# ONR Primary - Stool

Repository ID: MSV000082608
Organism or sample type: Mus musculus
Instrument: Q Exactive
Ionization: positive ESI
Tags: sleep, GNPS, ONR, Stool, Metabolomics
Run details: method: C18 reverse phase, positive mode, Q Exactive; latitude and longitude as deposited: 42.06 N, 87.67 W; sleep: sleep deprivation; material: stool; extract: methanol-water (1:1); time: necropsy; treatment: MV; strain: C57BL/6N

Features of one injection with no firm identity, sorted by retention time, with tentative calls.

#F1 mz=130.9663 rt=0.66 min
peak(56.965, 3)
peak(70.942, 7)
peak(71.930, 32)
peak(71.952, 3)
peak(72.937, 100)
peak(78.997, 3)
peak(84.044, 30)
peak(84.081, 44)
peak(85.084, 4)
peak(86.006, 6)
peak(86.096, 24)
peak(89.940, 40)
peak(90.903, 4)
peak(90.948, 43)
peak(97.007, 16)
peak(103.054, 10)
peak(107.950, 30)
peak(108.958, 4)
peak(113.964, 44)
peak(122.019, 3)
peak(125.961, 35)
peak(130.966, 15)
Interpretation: Likely inorganic or metal-containing ion. (p = 0.80)

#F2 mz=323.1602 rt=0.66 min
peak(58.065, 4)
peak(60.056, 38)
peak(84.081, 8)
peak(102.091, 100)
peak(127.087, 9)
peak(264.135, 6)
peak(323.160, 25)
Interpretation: Small ions: 127.087 C6H11N2O+, 102.091 C5H12NO+, 84.081 C5H10N+. No confident formula. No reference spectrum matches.

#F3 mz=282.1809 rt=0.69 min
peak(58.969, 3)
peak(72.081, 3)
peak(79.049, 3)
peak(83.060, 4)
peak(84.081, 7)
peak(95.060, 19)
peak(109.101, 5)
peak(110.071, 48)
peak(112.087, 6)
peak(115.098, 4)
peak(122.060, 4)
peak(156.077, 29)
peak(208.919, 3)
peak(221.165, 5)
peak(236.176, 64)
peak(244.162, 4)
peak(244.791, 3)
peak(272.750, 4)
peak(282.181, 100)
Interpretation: [M+H]+ of C14H23N3O3; probably 3-(1H-imidazol-5-yl)-2-(octanoylamino)propanoic acid, CCCCCCCC(=O)NC(Cc1cnc[nH]1)C(=O)O or a near isomer. Likely class: Carboxylic acids and derivatives. (p = 0.79).
Peak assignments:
- 72.081 C4H10N+
- 83.060 C4H7N2+
- 84.081 C5H10N+
- 95.060 C5H7N2+
- 109.101 C8H13+
- 110.071 C5H8N3+
- 112.087 C5H10N3+
- 122.060 C7H8NO+
- 156.077 C6H10N3O2+
- 221.165 C13H21N2O+
- 236.176 C13H22N3O+
- 282.181 C14H24N3O3+ (precursor)
Structure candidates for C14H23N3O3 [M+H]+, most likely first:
- 3-(1H-imidazol-5-yl)-2-(octanoylamino)propanoic acid, CCCCCCCC(=O)NC(Cc1cnc[nH]1)C(=O)O, p=21%
- other, p=79%

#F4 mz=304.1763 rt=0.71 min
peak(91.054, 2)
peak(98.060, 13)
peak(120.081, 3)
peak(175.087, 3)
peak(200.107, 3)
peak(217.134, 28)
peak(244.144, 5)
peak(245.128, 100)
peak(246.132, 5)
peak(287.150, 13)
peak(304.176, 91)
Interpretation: [M+H]+ of C15H21N5O2; probably N=C(N)NCCCC1NC(=O)C(Cc2ccccc2)NC1=O or a near isomer. Likely class: Carboxylic acids and derivatives. (p = 0.75).
Peak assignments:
- 98.060 C5H8NO+
- 217.134 C13H17N2O+
- 244.144 C14H18N3O+
- 245.128 C14H17N2O2+
- 287.150 C15H19N4O2+
- 304.176 C15H22N5O2+ (precursor)
Structure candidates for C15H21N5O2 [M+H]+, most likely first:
- N=C(N)NCCCC1NC(=O)C(Cc2ccccc2)NC1=O, p=75%
- other, p=25%

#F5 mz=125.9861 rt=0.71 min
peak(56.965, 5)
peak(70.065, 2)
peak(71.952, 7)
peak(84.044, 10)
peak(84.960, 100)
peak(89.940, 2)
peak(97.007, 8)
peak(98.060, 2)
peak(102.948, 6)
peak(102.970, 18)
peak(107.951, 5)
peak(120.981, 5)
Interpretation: Probably not a sample metabolite as such: calcium adduct ion, CaC3H4NO2+. (p = 0.65)

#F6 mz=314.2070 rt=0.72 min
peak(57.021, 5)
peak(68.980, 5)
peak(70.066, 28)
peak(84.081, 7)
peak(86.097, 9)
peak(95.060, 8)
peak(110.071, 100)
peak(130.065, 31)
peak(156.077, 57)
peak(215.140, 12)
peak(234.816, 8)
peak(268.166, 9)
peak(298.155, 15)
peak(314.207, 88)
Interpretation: Ion C15H28N3O4+, likely [M+H]+ of C15H27N3O4; structure open. This scan alone may not settle the call. (p = 0.76).
Peak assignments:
- 70.066 C4H8N+
- 84.081 C5H10N+
- 86.097 C5H12N+
- 95.060 C5H7N2+
- 110.071 C5H8N3+
- 130.065 C9H8N+
- 156.077 C6H10N3O2+
- 215.140 C10H19N2O3+
- 268.166 C13H22N3O3+
- 314.207 C15H28N3O4+ (precursor)

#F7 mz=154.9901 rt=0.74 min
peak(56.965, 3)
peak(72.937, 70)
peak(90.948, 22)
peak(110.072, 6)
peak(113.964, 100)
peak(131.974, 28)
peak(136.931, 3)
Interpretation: Likely inorganic or metal-containing ion. (p = 0.80)

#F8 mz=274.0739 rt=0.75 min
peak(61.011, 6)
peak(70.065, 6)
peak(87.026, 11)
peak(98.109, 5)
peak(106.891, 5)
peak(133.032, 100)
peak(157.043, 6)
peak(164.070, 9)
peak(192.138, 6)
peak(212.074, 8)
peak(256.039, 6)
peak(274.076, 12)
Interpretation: Tentative composition C11H16NO5S+. This scan alone may not settle the call. (p = 0.75).
Peak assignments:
- 61.011 C2H5S+
- 70.065 C4H8N+
- 87.026 C4H7S+
- 133.032 C5H9O2S+
- 164.070 C9H10NO2+
- 212.074 C10H14NO2S+
- 274.076 C11H16NO5S+ (precursor)
